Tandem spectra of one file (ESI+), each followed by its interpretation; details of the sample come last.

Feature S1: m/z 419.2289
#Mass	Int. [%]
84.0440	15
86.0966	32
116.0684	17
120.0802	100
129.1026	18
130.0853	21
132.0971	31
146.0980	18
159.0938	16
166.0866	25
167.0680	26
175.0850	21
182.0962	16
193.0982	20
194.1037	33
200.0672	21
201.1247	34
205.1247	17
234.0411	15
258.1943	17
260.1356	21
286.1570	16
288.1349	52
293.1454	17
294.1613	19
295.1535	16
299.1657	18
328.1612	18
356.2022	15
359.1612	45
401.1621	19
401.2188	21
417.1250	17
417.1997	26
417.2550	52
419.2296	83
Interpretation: Mass differences fit H2O to 401.2188. Peaks explained: 401.2188 C21H29N4O4+, 359.1612 C19H23N2O5+, 288.1349 C15H18N3O3+, 166.0866 C9H12NO2+, 120.0802 C8H10N+, 86.0966 C5H12N+. Tentative composition C21H31N4O5+. Retention 206 s.

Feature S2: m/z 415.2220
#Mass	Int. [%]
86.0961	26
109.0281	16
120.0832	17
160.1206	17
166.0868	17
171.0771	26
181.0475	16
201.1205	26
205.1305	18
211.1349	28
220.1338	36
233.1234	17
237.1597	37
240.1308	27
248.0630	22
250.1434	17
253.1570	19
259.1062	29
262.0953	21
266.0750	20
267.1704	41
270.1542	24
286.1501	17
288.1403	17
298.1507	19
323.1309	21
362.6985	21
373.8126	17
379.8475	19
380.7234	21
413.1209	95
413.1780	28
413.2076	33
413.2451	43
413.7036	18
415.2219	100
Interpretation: Ion formula C23H31N2O5+; adduct and structure open. This scan alone may not settle the call. Retention 206 s.

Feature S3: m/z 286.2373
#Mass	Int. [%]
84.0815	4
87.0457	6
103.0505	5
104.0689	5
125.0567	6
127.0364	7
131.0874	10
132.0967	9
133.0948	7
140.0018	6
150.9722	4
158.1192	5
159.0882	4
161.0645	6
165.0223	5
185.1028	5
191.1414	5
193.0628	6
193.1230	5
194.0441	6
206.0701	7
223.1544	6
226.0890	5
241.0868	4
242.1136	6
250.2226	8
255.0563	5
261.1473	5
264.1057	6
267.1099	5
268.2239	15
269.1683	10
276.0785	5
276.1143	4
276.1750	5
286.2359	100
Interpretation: Tentative composition C16H32NO3+. Retention 207 s.

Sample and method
Source: Mus musculus
Mass spectrometer: maXis
Time: 2-3 months
Method: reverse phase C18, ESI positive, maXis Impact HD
Material: feces
Treatment: normal chow diet
Strain: FVB
Extract: ethanol-water (9:1)
Antibiotics: none
Data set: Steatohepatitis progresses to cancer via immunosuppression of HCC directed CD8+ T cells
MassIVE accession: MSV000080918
